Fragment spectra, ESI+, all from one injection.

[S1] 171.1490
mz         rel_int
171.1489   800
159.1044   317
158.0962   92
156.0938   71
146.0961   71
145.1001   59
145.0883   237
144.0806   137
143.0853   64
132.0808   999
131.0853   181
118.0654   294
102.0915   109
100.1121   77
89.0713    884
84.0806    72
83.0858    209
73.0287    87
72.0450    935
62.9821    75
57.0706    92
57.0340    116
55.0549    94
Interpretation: C9H19N2O+; most likely C9H18N2O as [M+H]+. No structure assigned. It comes off at 700 s.
Structure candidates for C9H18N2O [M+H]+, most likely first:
3-Cyclohexyl-1,1-dimethylurea, CN(C)C(=O)NC1CCCCC1 (16%)
other (84%)
Peak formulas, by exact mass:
55.0549 C4H7+
57.0340 C3H5O+
57.0706 C4H9+
72.0450 C3H6NO+ (loss of C6H13N)
83.0858 C6H11+ (loss of C3H8N2O)
84.0806 C5H10N+ (loss of C4H9NO)
89.0713 C3H9N2O+ (loss of C6H10)
100.1121 C6H14N+ (loss of C3H5NO)
102.0915 C5H12NO+ (loss of C4H7N)
171.1489 C9H19N2O+ precursor

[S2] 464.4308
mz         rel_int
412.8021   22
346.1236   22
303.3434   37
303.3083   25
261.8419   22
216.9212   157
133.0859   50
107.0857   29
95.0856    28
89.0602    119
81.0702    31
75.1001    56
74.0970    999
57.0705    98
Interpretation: Fragments with one fitting formula: 89.0602 C4H9O2+. No formula scored well. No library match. It comes off at 703 s.

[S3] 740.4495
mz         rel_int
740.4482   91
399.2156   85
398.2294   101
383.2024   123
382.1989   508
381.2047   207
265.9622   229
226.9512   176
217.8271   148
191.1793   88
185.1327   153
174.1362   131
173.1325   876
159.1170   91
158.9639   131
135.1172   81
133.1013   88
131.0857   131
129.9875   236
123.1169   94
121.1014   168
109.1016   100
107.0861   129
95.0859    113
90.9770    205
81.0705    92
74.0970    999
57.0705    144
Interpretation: Fragments with one fitting formula: 123.1169 C9H15+, 109.1016 C8H13+, 95.0859 C7H11+. No formula scored well. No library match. It comes off at 704 s.

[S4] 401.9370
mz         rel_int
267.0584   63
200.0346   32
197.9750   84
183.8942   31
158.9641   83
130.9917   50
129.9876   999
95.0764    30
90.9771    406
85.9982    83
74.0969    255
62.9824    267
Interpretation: Reads as inorganic or metal-containing ion. It comes off at 705 s.

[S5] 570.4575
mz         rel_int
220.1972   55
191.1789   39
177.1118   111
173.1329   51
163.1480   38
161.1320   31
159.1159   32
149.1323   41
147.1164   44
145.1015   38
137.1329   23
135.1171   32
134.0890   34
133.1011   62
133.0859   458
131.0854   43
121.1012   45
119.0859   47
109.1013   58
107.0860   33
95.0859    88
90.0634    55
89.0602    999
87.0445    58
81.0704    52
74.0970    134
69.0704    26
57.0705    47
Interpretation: Best ion formula, uncertain: C29H64NO9+. Likely class: Organooxygen compounds. It comes off at 706 s.
Structure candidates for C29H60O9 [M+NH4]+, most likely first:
CCCCCCCCCCCCCOCCOCCOCCOCCOCCOCCOCCOCCO (18%)
other (82%)
Peak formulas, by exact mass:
57.0705 C4H9+
81.0704 C6H9+
87.0445 C4H7O2+
89.0602 C4H9O2+
95.0859 C7H11+
109.1013 C8H13+
119.0859 C9H11+
149.1323 C11H17+
177.1118 C8H17O4+

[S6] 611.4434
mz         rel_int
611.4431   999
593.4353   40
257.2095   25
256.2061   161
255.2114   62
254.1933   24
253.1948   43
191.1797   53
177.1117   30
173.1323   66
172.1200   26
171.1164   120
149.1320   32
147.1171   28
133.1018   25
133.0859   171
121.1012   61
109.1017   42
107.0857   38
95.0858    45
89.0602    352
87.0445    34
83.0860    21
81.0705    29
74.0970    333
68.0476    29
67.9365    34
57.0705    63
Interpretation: C40H60NaO3+; most likely C40H60O3 as [M+Na]+. No structure assigned. Another ion of the same compound would help confirm this. It comes off at 707 s.
Peak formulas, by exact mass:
57.0705 C4H9+
81.0705 C6H9+
83.0860 C6H11+
87.0445 C4H7O2+
95.0858 C7H11+
107.0857 C8H11+
109.1017 C8H13+
149.1320 C11H17+
191.1797 C14H23+
253.1948 C19H25+
255.2114 C19H27+
611.4431 C40H60NaO3+ precursor

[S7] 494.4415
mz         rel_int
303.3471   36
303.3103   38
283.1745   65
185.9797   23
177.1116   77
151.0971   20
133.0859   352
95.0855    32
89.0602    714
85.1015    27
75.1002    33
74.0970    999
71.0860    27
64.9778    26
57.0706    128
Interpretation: Best ion formula, uncertain: C27H60NO6+. It comes off at 707 s.
Peak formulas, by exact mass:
57.0706 C4H9+

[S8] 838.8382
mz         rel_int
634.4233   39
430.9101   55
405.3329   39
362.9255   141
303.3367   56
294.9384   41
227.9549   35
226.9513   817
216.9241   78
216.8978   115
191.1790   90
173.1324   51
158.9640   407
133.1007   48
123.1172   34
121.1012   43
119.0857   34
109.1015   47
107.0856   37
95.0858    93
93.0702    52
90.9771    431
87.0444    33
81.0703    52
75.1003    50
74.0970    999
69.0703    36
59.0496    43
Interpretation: Fragments with one fitting formula: 95.0858 C7H11+, 93.0702 C7H9+, 81.0703 C6H9+. No formula scored well. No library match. It comes off at 707 s.

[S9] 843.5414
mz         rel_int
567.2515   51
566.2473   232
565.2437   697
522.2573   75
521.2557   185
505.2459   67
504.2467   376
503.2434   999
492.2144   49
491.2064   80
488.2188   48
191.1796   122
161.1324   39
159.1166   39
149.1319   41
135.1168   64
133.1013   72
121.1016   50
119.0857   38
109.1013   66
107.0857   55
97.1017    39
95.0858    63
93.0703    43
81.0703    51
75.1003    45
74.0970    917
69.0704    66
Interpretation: Fragments with one fitting formula: 109.1013 C8H13+, 107.0857 C8H11+, 95.0858 C7H11+, 81.0703 C6H9+. No formula scored well. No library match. It comes off at 708 s.

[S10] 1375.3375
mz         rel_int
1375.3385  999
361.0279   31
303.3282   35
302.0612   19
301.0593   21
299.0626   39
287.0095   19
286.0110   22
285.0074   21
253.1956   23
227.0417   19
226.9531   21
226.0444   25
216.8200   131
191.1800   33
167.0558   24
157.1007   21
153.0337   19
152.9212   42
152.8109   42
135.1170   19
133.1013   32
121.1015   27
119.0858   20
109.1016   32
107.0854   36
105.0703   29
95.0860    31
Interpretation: Fragments with one fitting formula: 119.0858 C9H11+, 109.1016 C8H13+, 107.0854 C8H11+, 105.0703 C8H9+, 95.0860 C7H11+. No formula scored well. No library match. It comes off at 708 s.

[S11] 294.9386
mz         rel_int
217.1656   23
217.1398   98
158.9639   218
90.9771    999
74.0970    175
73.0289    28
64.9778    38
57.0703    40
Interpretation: Reads as inorganic or metal-containing ion. It comes off at 710 s.

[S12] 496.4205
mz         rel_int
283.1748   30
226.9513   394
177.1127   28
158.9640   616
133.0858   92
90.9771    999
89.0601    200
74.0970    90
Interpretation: Best ion formula, uncertain: C26H58NO7+. Much of the strong signal is not assigned to this ion. It comes off at 713 s.

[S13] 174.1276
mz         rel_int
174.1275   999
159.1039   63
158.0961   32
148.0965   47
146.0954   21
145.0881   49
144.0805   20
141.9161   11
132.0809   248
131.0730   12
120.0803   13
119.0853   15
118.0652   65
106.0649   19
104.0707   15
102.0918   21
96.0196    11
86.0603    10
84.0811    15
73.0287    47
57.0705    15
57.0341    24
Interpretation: Likely 2,2,4-Trimethyl-1,2-dihydroquinoline, CC1=CC(C)(C)Nc2ccccc21 (C12H15N, [M+H]+). Likely class: Quinolines and derivatives. It comes off at 713 s.
Structure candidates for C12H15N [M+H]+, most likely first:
2,2,4-Trimethyl-1,2-dihydroquinoline, CC1=CC(C)(C)Nc2ccccc21 (84%)
other (16%)
Peak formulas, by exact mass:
57.0705 C4H9+
84.0811 C5H10N+ (loss of C7H6)
106.0649 C7H8N+ (loss of C5H8)
118.0652 C8H8N+ (loss of C4H8)
119.0853 C9H11+ (loss of C3H5N)
120.0803 C8H10N+ (loss of C4H6)
132.0809 C9H10N+ (loss of C3H6)
144.0805 C10H10N+ (loss of C2H6)
158.0961 C11H12N+ (loss of CH4)
159.1039 C11H13N+•
174.1275 C12H16N+ precursor

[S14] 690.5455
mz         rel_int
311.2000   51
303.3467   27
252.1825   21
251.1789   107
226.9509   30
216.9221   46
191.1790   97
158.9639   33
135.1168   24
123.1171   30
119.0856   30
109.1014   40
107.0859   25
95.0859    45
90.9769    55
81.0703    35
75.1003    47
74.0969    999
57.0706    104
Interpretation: Ranked ion formulas (unconfirmed): C45H72NO4+ (score 0.60, explains 64%). If C45H72NO4+: assigned ions: 311.2000 C21H27O2+, 251.1789 C19H23+, 191.1790 C14H23+, 109.1014 C8H13+, 95.0859 C7H11+, 57.0706 C4H9+. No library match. It comes off at 713 s.

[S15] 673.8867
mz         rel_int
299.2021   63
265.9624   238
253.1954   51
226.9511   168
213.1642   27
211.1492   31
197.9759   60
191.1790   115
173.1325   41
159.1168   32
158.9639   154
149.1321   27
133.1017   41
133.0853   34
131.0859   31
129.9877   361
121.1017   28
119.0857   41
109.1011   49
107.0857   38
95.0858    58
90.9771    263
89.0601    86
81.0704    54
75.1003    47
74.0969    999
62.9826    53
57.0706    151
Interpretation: Reads as inorganic or metal-containing ion. A better scan would help confirm this. It comes off at 713 s.

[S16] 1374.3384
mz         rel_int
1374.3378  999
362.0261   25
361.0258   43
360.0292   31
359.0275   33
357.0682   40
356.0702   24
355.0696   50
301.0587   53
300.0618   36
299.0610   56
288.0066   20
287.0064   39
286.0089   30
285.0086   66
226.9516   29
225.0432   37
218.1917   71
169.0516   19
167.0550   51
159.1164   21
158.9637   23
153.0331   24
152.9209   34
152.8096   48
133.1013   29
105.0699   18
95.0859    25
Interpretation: Fragments with one fitting formula: 105.0699 C8H9+, 95.0859 C7H11+. No formula scored well. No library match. It comes off at 714 s.

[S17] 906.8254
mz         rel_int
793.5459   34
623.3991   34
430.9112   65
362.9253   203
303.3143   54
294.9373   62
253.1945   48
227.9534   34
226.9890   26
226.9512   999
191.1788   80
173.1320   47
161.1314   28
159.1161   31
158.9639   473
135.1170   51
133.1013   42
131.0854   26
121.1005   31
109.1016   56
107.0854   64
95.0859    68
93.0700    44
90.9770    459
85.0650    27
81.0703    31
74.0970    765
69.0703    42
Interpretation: Fragments with one fitting formula: 109.1016 C8H13+, 107.0854 C8H11+, 95.0859 C7H11+. No formula scored well. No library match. It comes off at 718 s.

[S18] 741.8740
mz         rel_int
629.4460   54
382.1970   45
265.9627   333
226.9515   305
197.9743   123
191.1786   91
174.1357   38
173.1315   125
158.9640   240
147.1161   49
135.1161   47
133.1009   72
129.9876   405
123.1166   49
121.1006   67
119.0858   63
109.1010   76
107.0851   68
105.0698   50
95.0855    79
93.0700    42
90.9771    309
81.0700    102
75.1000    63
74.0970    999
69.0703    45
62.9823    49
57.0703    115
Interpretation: Fragments with one fitting formula: 119.0858 C9H11+, 109.1010 C8H13+, 95.0855 C7H11+, 81.0700 C6H9+, 57.0703 C4H9+. No formula scored well. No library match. It comes off at 720 s.

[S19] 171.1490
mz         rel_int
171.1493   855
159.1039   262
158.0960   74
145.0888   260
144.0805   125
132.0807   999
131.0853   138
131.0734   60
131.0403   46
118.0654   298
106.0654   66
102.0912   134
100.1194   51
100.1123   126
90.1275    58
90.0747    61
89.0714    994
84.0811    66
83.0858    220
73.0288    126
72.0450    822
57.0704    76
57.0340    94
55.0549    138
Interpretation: C9H19N2O+; most likely C9H18N2O as [M+H]+. No structure assigned. It comes off at 721 s.
Structure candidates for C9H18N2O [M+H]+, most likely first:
3-Cyclohexyl-1,1-dimethylurea, CN(C)C(=O)NC1CCCCC1 (16%)
other (84%)
Peak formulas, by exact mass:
55.0549 C4H7+
57.0340 C3H5O+
57.0704 C4H9+
72.0450 C3H6NO+ (loss of C6H13N)
83.0858 C6H11+ (loss of C3H8N2O)
84.0811 C5H10N+ (loss of C4H9NO)
89.0714 C3H9N2O+ (loss of C6H10)
100.1123 C6H14N+ (loss of C3H5NO)
102.0912 C5H12NO+ (loss of C4H7N)
171.1493 C9H19N2O+ precursor

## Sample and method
Source given for the study: environmental samples
MS platform: Q Exactive HF
Preparation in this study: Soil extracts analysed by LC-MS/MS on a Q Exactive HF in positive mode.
Run details: method: positive mode LC-MS/MS, Q Exactive HF; material: forest soil; setting: forest
Study: Tuebingen Forest Soil Meta-Metabolome
